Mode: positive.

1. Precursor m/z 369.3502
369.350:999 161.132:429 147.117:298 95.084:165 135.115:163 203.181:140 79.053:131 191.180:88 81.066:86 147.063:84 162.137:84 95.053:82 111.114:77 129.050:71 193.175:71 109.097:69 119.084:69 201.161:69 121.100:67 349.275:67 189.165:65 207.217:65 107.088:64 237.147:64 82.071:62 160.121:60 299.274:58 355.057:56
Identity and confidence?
Composition C27H45+; not identified further. It comes off at 543 s.

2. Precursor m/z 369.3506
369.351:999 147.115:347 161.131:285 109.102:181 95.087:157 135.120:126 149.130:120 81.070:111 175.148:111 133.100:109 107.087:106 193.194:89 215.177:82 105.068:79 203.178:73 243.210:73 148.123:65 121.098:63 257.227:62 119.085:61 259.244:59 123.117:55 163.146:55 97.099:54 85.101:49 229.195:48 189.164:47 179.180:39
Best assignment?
Composition C27H45+; not identified further. This scan alone may not settle the call. It comes off at 547 s.

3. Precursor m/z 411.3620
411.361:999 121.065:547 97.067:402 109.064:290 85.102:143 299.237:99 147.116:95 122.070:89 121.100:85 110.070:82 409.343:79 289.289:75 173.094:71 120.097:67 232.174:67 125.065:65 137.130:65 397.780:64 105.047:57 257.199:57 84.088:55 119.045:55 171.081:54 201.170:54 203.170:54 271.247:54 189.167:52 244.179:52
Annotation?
Ion formula probably C29H47O+. It comes off at 524 s.

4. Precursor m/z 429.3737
429.371:999[C29H49O2+ precursor] 165.091:659[C10H13O2+] 177.089:191[C11H13O2+] 219.136:131[C14H19O2+] 149.097:104 163.110:80[C11H15O+] 427.357:68 205.118:67 135.081:66[C9H11O+] 201.125:54 203.108:48 233.149:46 176.082:45 191.107:40[C12H15O2+] 85.101:39[C6H13+] 166.094:39 177.130:39 95.087:38 190.101:38 231.131:35 133.102:34 275.200:32[C18H27O2+] 173.093:31 373.308:31[C25H41O2+] 303.228:31 109.100:30[C8H13+] 111.118:30 161.062:29
Annotation?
Ion formula probably C29H49O2+. Estimated probability 0.82. It comes off at 524 s.

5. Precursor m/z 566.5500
548.536:999[C36H70NO2+] 284.294:648[C18H38NO+] 566.552:500[C36H72NO3+ precursor] 549.544:357 266.284:330[C18H36N+] 264.269:155[C18H34N+] 302.302:153 81.070:152[C6H9+] 282.275:127 121.102:98[C9H13+] 95.085:93[C7H11+] 530.532:88[C36H68NO+] 109.099:83 285.297:81 135.116:77[C10H15+] 97.101:60[C7H13+] 547.483:57 267.282:56 310.311:56[C20H40NO+] 149.131:50[C11H17+] 311.264:50 350.258:50 247.242:47[C18H31+] 254.277:44 285.246:42 303.303:42 311.328:42 337.274:42
Which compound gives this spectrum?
Tentatively the lipid Cer 36:1;O2 (C36H71NO3, [M+H]+). Estimated probability 0.55. It comes off at 544 s.

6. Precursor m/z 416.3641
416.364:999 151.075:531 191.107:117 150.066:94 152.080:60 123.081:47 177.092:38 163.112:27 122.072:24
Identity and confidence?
By mass alone: 163.112 C11H15O+. Formula candidates: C26H46N3O+ (score 0.12, explains 59%); C24H51NO2P+ (score 0.08, explains 69%). It comes off at 526 s.

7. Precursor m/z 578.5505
560.540:999[C37H70NO2+] 578.550:408[C37H72NO3+ precursor] 298.310:383[C19H40NO+] 280.300:316[C19H38N+] 561.542:281 296.294:265[C19H38NO+] 316.320:143[C19H42NO2+] 81.070:90[C6H9+] 314.306:77[C19H40NO2+] 542.526:77[C37H68NO+] 95.085:71[C7H11+] 299.316:63 281.304:51 268.298:48[C18H38N+]
Annotation?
Tentatively the lipid Cer 37:2;O2 (C37H71NO3, [M+H]+). Estimated probability 0.58. It comes off at 531 s.

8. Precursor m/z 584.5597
296.294:999[C19H38NO+] 566.550:559[C36H72NO3+] 584.561:407[C36H74NO4+ precursor] 298.309:249[C19H40NO+] 314.303:234[C19H40NO2+] 297.297:223 567.551:217 564.534:168 280.298:127[C19H38N+] 548.539:114[C36H70NO2+] 582.541:112 546.522:89 268.299:77[C18H38N+] 284.295:77[C18H38NO+] 316.320:60[C19H42NO2+] 565.534:56 268.268:49 95.086:48[C7H11+] 547.524:43
What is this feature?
Likely formula C36H73NO4 ([M+H]+, ion C36H74NO4+). Estimated probability 0.98. It comes off at 532 s.

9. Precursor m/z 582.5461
296.293:999[C19H38NO+] 314.304:245[C19H40NO2+] 297.298:195 564.534:195[C36H70NO3+] 284.292:139[C18H38NO+] 546.524:119[C36H68NO2+] 582.545:95[C36H72NO4+ precursor] 566.554:83 565.536:68 298.309:68[C19H40NO+] 268.298:61[C18H38N+] 315.308:40
Annotation?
Probably Cer 36:1;O3, C36H71NO4, as [M+H]+. This scan alone may not settle the call. Estimated probability 0.80. It comes off at 534 s.

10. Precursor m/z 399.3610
399.361:999[C28H47O+ precursor] 109.064:305[C7H9O+] 97.065:223[C6H9O+] 95.086:70[C7H11+] 83.050:50[C5H7O+] 381.347:48 97.101:41[C7H13+] 145.096:26 149.131:26 83.085:23[C6H11+] 163.113:22[C11H15O+] 159.115:21[C12H15+] 187.153:21 227.178:20[C17H23+] 81.068:20 109.099:19 163.155:19 110.074:19 98.064:18 288.296:15 119.083:14 137.133:14[C10H17+] 382.361:14 161.133:14[C12H17+] 382.346:14 119.052:13 199.141:13 136.118:13
Which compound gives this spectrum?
[M+H]+ of C28H46O; best candidate, uncertain: campest-4-en-3-one, CC(C)C(C)CCC(C)C1CCC2C3CCC4=CC(=O)CCC4(C)C3CCC12C. Estimated probability 0.66. It comes off at 535 s.
Candidates for C28H46O [M+H]+, with the chance of each: campest-4-en-3-one, CC(C)C(C)CCC(C)C1CCC2C3CCC4=CC(=O)CCC4(C)C3CCC12C 66% | CCC(C)CCCC(C)C1CCC2C3CCC4=CC(=O)CCC4(C)C3CCC12C 3% | something else 31%

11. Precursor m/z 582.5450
296.294:999[C19H38NO+] 314.306:225[C19H40NO2+] 564.533:200[C36H70NO3+] 297.297:183 582.544:121[C36H72NO4+ precursor] 546.521:120[C36H68NO2+] 284.295:100[C18H38NO+] 268.298:77[C18H38N+] 565.537:75 315.307:44
What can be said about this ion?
Probably Cer 36:1;O3, C36H71NO4, as [M+H]+. This scan alone may not settle the call. Estimated probability 0.87. It comes off at 536 s.

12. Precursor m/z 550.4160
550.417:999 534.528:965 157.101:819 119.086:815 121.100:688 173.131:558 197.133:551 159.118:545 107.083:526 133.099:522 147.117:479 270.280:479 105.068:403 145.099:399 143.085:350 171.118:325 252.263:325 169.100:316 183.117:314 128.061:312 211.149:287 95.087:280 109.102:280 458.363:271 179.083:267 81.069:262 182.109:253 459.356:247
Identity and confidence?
By mass alone: 171.118 C13H15+, 159.118 C12H15+, 157.101 C12H13+, 147.117 C11H15+, 143.085 C11H11+, 121.100 C9H13+, 119.086 C9H11+. It comes off at 527 s.

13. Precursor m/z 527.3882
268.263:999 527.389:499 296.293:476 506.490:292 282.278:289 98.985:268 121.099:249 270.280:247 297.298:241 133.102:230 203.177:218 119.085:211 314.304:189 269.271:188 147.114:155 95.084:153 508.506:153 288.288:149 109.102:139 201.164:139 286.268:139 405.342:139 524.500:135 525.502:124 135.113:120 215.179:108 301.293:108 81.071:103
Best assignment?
By mass alone: 133.102 C10H13+, 119.085 C9H11+, 109.102 C8H13+. It comes off at 535 s.

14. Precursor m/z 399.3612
399.361:999[C28H47O+ precursor] 109.064:292[C7H9O+] 97.064:231[C6H9O+] 123.080:53[C8H11O+] 381.351:42[C28H45+] 83.050:38[C5H7O+] 110.070:22 79.054:20[C6H7+] 95.087:19 163.111:17[C11H15O+] 81.068:16 109.102:16[C8H13+] 147.119:16 123.118:15 105.070:13[C8H9+] 149.097:12[C10H13O+] 329.325:12
Which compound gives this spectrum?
[M+H]+ of C28H46O; best candidate, uncertain: campest-4-en-3-one, CC(C)C(C)CCC(C)C1CCC2C3CCC4=CC(=O)CCC4(C)C3CCC12C. Estimated probability 0.67. It comes off at 536 s.
Candidates for C28H46O [M+H]+, with the chance of each: campest-4-en-3-one, CC(C)C(C)CCC(C)C1CCC2C3CCC4=CC(=O)CCC4(C)C3CCC12C 67% | CCC(C)CCCC(C)C1CCC2C3CCC4=CC(=O)CCC4(C)C3CCC12C 3% | something else 30%

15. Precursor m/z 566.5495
548.540:999[C36H70NO2+] 549.542:562 284.295:402[C18H38NO+] 566.551:369[C36H72NO3+ precursor] 266.285:268[C18H36N+] 337.271:202 285.240:150[C17H33O3+] 95.085:101[C7H11+] 267.290:100 550.561:98 254.285:96[C17H36N+] 83.083:93 97.101:85[C7H13+] 530.523:73 282.282:73 302.299:70 310.316:61 265.251:59[C18H33O+] 81.069:50[C6H9+] 285.299:50 548.474:49 85.102:44[C6H13+] 149.134:44
Identity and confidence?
Tentatively the lipid Cer 36:1;O2 (C36H71NO3, [M+H]+). Estimated probability 0.54. It comes off at 544 s.

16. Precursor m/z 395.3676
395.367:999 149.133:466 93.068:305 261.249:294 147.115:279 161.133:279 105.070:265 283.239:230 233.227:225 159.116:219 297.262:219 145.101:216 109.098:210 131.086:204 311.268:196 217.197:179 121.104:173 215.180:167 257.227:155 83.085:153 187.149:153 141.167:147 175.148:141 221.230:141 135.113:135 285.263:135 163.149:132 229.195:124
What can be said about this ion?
Ion formula probably C29H47+. It comes off at 544 s.

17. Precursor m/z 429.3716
429.371:999[C29H49O2+ precursor] 165.091:544[C10H13O2+] 149.095:195[C10H13O+] 177.090:133[C11H13O2+] 191.107:122[C12H15O2+] 205.121:117[C13H17O2+] 137.096:102[C9H13O+] 166.094:80 97.101:74[C7H13+] 179.108:71 163.112:68[C11H15O+] 95.086:59[C7H11+] 187.108:56 135.079:52[C9H11O+] 131.085:48[C10H11+] 85.101:46[C6H13+] 83.086:46[C6H11+] 177.125:44 345.276:39[C23H37O2+] 121.100:36 233.154:36[C15H21O2+] 81.070:36[C6H9+] 289.216:34[C19H29O2+] 119.085:34[C9H11+] 159.115:32[C12H15+] 143.088:32 173.098:30 111.115:29
Which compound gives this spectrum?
Likely formula C29H48O2 ([M+H]+, ion C29H49O2+). Estimated probability 0.82. It comes off at 526 s.
Candidates for C29H48O2 [M+H]+, with the chance of each: Cc1c(C)c2c(c(C)c1O)C=CC(C)(CCCC(C)CCCC(C)CCCC(C)C)O2 44% | Cc1c(C)c2c(c(C)c1O)CCC(C)(CCCC(C)CCCC(C)CCC1CC1C)O2 5% | something else 51%

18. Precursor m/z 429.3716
165.091:999[C10H13O2+] 429.371:621[C29H49O2+ precursor] 149.096:117[C10H13O+] 205.122:113[C13H17O2+] 177.091:103[C11H13O2+] 166.095:102 164.084:95 163.110:76[C11H15O+] 191.106:67[C12H15O2+] 427.357:65 137.096:61[C9H13O+] 189.093:55 179.107:53[C11H15O2+] 175.073:51 219.134:44
What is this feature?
Likely formula C29H48O2 ([M+H]+, ion C29H49O2+). Likely class: Prenol lipids. Estimated probability 0.91. It comes off at 519 s.
Candidates for C29H48O2 [M+H]+, with the chance of each: C=C(C)CCCC(C)CCCC(C)CCCC1(C)CCc2c(C)c(O)c(C)c(C)c2O1 30% | C=C(C)C(CCC(C)CCCC(C)C)CCC1(C)CCc2c(C)c(O)c(C)c(C)c2O1 4% | Cc1c(C)c2c(c(C)c1O)CCC(C)(CCCC(C)CCCC(C)CCC1CC1C)O2 4% | something else 62%

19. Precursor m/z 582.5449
296.293:999[C19H38NO+] 314.304:251[C19H40NO2+] 297.297:200 564.535:195[C36H70NO3+] 582.544:163[C36H72NO4+ precursor] 546.524:88[C36H68NO2+] 284.293:87[C18H38NO+] 565.540:71 315.306:53 268.298:51[C18H38N+] 86.058:40
Identity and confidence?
Probably Cer 36:1;O3, C36H71NO4, as [M+H]+. This scan alone may not settle the call. Estimated probability 0.87. It comes off at 535 s.

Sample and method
Organism: Homo sapiens
Acquired on: maXis
Study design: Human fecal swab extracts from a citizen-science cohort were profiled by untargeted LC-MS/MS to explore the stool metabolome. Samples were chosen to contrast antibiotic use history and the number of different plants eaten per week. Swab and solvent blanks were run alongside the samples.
Extract: 90% ethanol
Material: feces (swab extract)
Data set: AMG 500 09202016
